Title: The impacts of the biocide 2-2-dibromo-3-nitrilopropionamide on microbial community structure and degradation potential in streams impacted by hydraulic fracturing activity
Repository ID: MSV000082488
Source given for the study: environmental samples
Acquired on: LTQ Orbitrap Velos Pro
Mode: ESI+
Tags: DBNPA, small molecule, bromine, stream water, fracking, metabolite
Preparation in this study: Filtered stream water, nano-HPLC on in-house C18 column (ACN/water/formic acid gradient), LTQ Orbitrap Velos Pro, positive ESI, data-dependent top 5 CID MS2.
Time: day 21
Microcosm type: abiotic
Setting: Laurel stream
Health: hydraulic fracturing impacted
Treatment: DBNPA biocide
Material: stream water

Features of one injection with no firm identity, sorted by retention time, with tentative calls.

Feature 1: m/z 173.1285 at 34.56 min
53.0248 / 58 | 70.0652 / 68 = C4H8N+ | 74.0092 / 60 | 79.0515 / 64 | 86.0837 / 367 | 87.0916 / 562 = C4H11N2+ loss of C4H6O2 | 88.0760 / 77 = C4H10NO+ loss of C4H7NO | 100.1119 / 197 = C6H14N+ loss of C2H3NO2 | 111.0442 / 250 | 112.0755 / 106 = C6H10NO+ loss of C2H7NO | 114.0913 / 659 = C6H12NO+ loss of C2H5NO | 117.9947 / 82 | 128.1437 / 78 | 145.1010 / 112 | 155.0703 / 852 | 155.1179 / 999 = C8H15N2O+ loss of H2O | 156.1017 / 222 = C8H14NO2+ loss of NH3 | 159.9151 / 70
Interpretation: Likely formula C8H16N2O2 ([M+H]+, ion C8H17N2O2+). Estimated probability 0.82.

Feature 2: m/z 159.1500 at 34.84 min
66.0545 / 34 | 72.0808 / 65 = C4H10N+ loss of C4H9NO | 79.9722 / 27 | 90.0860 / 31 | 98.0962 / 43 = C6H12N+ loss of C2H7NO | 114.0634 / 47 | 114.0913 / 72 = C6H12NO+ loss of C2H7N | 115.0947 / 224 | 115.1230 / 999 = C6H15N2+ loss of C2H4O | 116.1069 / 168 = C6H14NO+ loss of C2H5N | 117.9951 / 61 | 120.0238 / 53 | 136.0060 / 51 | 139.8293 / 32 | 141.1103 / 780 | 141.1387 / 78 = C8H17N2+ loss of H2O | 142.1226 / 199 = C8H16NO+ loss of NH3
Interpretation: Ion formula probably C8H19N2O+. The call may need more than this one scan. Estimated probability 0.75.

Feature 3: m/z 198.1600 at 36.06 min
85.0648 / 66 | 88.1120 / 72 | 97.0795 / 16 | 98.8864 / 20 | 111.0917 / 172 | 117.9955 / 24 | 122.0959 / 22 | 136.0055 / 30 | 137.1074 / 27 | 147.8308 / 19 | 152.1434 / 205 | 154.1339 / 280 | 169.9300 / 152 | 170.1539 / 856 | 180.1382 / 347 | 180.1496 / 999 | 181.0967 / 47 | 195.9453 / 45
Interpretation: Ion formula C10H20N3O+; adduct and structure open.

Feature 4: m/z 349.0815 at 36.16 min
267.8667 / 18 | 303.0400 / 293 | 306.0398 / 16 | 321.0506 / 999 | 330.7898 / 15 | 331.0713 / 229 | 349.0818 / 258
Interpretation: Precursor loses H2O to 331.0713, C2H4 to 321.0506, C2H6O to 303.0400. Ranked ion formulas (unconfirmed): C19H13N2O5+ (score 0.75, explains 89%). Top candidate: [M+H]+ of C19H12N2O5. Under C19H13N2O5+: peaks explained: 331.0713 C19H11N2O4+, 321.0506 C17H9N2O5+.

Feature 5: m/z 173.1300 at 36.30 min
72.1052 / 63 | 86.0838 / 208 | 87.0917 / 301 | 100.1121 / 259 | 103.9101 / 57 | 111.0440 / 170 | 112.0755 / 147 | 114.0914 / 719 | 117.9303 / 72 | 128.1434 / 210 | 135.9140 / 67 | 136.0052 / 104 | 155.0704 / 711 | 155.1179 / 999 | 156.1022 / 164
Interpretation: Small ions: 100.1121 C6H14N+, 87.0917 C4H11N2+.

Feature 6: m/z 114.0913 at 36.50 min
57.9633 / 53 | 58.9959 / 63 | 63.0807 / 59 | 66.0546 / 63 | 72.0807 / 999 = C4H10N+ loss of C2H2O | 74.9254 / 60 | 94.9347 / 55 | 94.9805 / 50 | 96.0807 / 224 = C6H10N+ loss of H2O | 97.0254 / 50 | 97.0647 / 83 = C6H9O+ loss of NH3 | 97.0844 / 122 | 111.1061 / 54
Interpretation: Ion formula probably C6H12NO+. The call may need more than this one scan. Estimated probability 0.84.

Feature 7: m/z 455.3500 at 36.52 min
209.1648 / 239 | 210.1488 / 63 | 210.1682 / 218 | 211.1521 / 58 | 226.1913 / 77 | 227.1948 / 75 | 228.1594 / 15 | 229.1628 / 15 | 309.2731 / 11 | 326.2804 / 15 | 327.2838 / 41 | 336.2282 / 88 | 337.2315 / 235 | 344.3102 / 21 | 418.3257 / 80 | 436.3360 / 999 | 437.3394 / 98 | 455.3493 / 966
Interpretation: Ion formula probably C24H45N4O4+. What was isolated is the M+2 isotope of that ion.

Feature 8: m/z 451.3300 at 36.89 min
205.1336 / 37 | 206.1369 / 28 | 207.1492 / 74 = C12H19N2O+ | 208.1331 / 21 | 209.1648 / 58 = C12H21N2O+ | 210.1487 / 23 | 308.2049 / 24 | 324.2646 / 99 = C18H34N3O2+ | 334.2123 / 38 | 336.2281 / 78 = C18H30N3O3+ | 337.2124 / 55 = C18H29N2O4+ | 337.2298 / 30 | 354.2386 / 450 = C18H32N3O4+ loss of C6H11N | 409.3173 / 23 | 415.3069 / 18 | 432.3050 / 130 | 433.3175 / 999 = C24H41N4O3+ loss of H2O | 451.3281 / 321 = C24H43N4O4+ (precursor)
Interpretation: Ion formula probably C24H43N4O4+. Estimated probability 0.61.
Possible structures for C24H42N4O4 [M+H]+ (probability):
- O=C1CCCCC(=O)NCCCCCCNC(=O)CCCCC(=O)NCCCCC=CN1 (in silico), p=0.12
- other, p=0.88

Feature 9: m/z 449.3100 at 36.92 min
180.1383 / 19 | 197.1647 / 29 | 205.1335 / 242 = C12H17N2O+ | 209.1648 / 83 = C12H21N2O+ | 210.1488 / 30 | 245.1860 / 24 | 253.1546 / 41 = C13H21N2O3+ | 307.2016 / 189 = C17H27N2O3+ | 321.2647 / 67 = C18H33N4O+ | 322.2487 / 14 | 332.1969 / 35 | 336.2281 / 175 = C18H30N3O3+ | 337.2122 / 33 | 352.2231 / 33 | 354.2386 / 126 = C18H32N3O4+ loss of C6H9N | 380.2542 / 46 = C20H34N3O4+ loss of C4H7N | 431.3017 / 999 = C24H39N4O3+ loss of H2O | 449.3122 / 679 = C24H41N4O4+ (precursor)
Interpretation: Ion formula probably C24H41N4O4+. Estimated probability 0.87.

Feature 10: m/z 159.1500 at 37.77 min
52.0587 / 25 | 58.9207 / 23 | 61.0017 / 23 | 67.8834 / 24 | 68.9525 / 21 | 72.0037 / 24 | 72.0807 / 60 = C4H10N+ loss of C4H9NO | 80.9715 / 22 | 100.0592 / 25 | 114.0914 / 50 = C6H12NO+ loss of C2H7N | 115.0947 / 135 | 115.1230 / 999 = C6H15N2+ loss of C2H4O | 116.1069 / 113 = C6H14NO+ loss of C2H5N | 131.9967 / 22 | 141.1104 / 387 | 141.1388 / 46 = C8H17N2+ loss of H2O | 142.1228 / 117 = C8H16NO+ loss of NH3 | 142.1421 / 24
Interpretation: Likely formula C8H18N2O ([M+H]+, ion C8H19N2O+). Estimated probability 0.76.

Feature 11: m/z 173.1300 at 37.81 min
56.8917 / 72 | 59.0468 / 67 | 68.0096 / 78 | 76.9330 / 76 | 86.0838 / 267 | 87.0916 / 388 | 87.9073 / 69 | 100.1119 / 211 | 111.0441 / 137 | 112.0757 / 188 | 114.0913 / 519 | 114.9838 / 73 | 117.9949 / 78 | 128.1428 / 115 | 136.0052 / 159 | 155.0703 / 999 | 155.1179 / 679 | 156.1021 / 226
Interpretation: Small ions: 100.1119 C6H14N+, 87.0916 C4H11N2+.

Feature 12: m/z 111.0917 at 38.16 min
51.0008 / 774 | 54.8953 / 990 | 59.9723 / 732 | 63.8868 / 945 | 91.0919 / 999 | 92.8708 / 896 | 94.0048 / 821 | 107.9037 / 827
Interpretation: Ion formula probably C6H11N2+. Much of the strong signal is not assigned to this ion.

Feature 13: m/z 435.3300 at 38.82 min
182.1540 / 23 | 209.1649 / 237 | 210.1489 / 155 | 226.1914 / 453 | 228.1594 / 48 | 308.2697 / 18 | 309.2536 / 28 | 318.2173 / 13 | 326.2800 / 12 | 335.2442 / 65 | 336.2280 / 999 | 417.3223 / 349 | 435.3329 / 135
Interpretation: Ranked ion formulas (unconfirmed): C24H43N4O3+ (score 0.57, explains 100%). Top candidate: [M+H]+ of C24H42N4O3. Under C24H43N4O3+: fragment formulas: 417.3223 C24H41N4O2+, 336.2280 C18H30N3O3+, 335.2442 C18H31N4O2+, 228.1594 C12H22NO3+, 226.1914 C12H24N3O+, 210.1489 C12H20NO2+, 209.1649 C12H21N2O+.

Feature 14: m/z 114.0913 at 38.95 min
51.0476 / 52 | 58.0448 / 48 | 65.8837 / 57 | 72.0807 / 999 = C4H10N+ loss of C2H2O | 72.9215 / 57 | 92.9228 / 55 | 96.0807 / 155 = C6H10N+ loss of H2O | 97.0839 / 118
Interpretation: Ion formula probably C6H12NO+. May be an in-source fragment. Estimated probability 0.80.

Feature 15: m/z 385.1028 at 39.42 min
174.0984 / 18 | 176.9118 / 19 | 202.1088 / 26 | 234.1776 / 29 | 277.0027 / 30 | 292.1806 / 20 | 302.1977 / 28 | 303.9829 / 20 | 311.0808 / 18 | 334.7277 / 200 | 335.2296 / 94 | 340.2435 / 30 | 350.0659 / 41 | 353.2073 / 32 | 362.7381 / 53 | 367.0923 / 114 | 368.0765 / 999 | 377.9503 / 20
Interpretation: Precursor loses NH3 to 368.0765, H2O to 367.0923. Ranked ion formulas (unconfirmed): C19H17N2O7+ (score 0.86, explains 40%). Under C19H17N2O7+: main product ions: 368.0765 C19H14NO7+, 367.0923 C19H15N2O6+, 350.0659 C19H12NO6+.

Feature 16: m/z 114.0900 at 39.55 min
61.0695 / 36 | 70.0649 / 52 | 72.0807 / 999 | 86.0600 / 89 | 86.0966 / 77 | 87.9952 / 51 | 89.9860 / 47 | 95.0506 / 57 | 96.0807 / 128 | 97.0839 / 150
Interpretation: Precursor loses H2O to 96.0807, C2H2O to 72.0807. Small ions: 96.0807 C6H10N+, 86.0966 C5H12N+, 86.0600 C4H8NO+, 72.0807 C4H10N+, 70.0649 C4H8N+.

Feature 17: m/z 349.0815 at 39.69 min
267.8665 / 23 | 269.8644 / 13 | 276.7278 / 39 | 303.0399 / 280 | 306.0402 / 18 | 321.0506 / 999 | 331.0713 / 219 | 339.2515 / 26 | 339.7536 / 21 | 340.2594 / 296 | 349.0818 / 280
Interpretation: Precursor loses H2O to 331.0713, C2H4 to 321.0506, C2H6O to 303.0399. Ranked ion formulas (unconfirmed): C19H13N2O5+ (score 0.52, explains 62%); C17H18O6P+ (score 0.12, explains 58%). Top candidate: [M+H]+ of C19H12N2O5. Under C19H13N2O5+: assigned ions: 331.0713 C19H11N2O4+, 321.0506 C17H9N2O5+.

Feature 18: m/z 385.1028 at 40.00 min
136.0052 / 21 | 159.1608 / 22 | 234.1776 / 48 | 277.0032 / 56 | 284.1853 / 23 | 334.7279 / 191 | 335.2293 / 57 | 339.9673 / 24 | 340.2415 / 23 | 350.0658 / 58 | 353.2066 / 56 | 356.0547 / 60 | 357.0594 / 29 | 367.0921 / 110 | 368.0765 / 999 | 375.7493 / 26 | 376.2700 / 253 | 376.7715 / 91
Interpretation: Precursor loses NH3 to 368.0765, H2O to 367.0921. Ranked ion formulas (unconfirmed): C19H17N2O7+ (score 0.83, explains 29%); C17H19ClN4NaO3+ (score 0.14, explains 42%). Under C19H17N2O7+: fragments: 368.0765 C19H14NO7+, 367.0921 C19H15N2O6+, 350.0658 C19H12NO6+.

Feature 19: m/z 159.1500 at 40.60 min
54.0228 / 16 | 86.0836 / 30 | 96.0233 / 15 | 96.9610 / 22 | 98.0965 / 39 | 112.9479 / 15 | 112.9563 / 18 | 114.0627 / 23 | 114.0915 / 43 = C6H12NO+ loss of C2H7N | 115.0949 / 145 | 115.1230 / 999 = C6H15N2+ loss of C2H4O | 116.1069 / 84 = C6H14NO+ loss of C2H5N | 122.8642 / 19 | 136.0048 / 20 | 141.1104 / 403 | 141.1383 / 38 | 142.1227 / 75 = C8H16NO+ loss of NH3 | 154.9611 / 15
Interpretation: Ion formula probably C8H19N2O+. The call may need more than this one scan. Estimated probability 0.76.

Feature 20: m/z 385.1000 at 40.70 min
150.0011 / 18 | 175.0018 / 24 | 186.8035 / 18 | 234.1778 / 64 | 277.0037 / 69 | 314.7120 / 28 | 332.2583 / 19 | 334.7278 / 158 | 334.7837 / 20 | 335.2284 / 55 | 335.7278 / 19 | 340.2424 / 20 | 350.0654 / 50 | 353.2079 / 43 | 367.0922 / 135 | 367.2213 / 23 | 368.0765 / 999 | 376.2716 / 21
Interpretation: Ranked ion formulas (unconfirmed): C12H22N2O10P+ (score 0.40, explains 38%); C17H18N2NaO7+ (score 0.29, explains 40%); C19H17N2O7+ (score 0.19, explains 38%).

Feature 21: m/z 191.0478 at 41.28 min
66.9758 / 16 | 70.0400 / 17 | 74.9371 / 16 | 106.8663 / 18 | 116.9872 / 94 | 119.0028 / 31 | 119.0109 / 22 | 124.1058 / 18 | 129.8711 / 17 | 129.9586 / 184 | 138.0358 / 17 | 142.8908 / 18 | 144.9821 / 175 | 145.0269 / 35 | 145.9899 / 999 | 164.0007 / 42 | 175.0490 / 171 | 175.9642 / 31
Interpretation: Precursor loses C2H7N to 145.9899. Ranked ion formulas (unconfirmed): C6H11N2O3S+ (score 0.14, explains 41%).

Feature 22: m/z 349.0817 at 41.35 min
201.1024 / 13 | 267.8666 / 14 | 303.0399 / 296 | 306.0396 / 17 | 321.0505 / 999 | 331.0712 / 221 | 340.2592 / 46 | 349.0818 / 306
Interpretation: Precursor loses H2O to 331.0712, C2H4 to 321.0505, C2H6O to 303.0399. Ranked ion formulas (unconfirmed): C19H13N2O5+ (score 0.78, explains 83%). Top candidate: [M+H]+ of C19H12N2O5. Under C19H13N2O5+: fragments: 331.0712 C19H11N2O4+, 321.0505 C17H9N2O5+.

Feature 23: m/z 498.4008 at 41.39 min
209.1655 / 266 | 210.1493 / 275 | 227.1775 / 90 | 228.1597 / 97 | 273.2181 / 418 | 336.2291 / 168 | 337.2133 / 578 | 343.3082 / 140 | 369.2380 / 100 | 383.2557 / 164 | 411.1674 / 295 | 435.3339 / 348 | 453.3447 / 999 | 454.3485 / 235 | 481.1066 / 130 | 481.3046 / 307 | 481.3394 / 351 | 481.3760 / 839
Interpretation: Precursor loses NH3 to 481.3760, C2H7N to 453.3447.

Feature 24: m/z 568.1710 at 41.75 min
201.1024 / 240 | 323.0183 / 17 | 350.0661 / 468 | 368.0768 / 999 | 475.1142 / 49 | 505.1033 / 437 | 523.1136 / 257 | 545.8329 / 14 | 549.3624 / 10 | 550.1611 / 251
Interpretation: Precursor loses H2O to 550.1611, C2H7N to 523.1136. Ranked ion formulas (unconfirmed): C31H26N3O8+ (score 0.22, explains 95%).

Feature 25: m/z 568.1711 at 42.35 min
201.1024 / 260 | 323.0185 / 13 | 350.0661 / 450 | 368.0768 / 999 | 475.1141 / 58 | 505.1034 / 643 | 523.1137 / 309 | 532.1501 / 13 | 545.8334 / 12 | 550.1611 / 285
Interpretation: Precursor loses H2O to 550.1611, C2H7N to 523.1137. Ranked ion formulas (unconfirmed): C31H26N3O8+ (score 0.23, explains 98%).
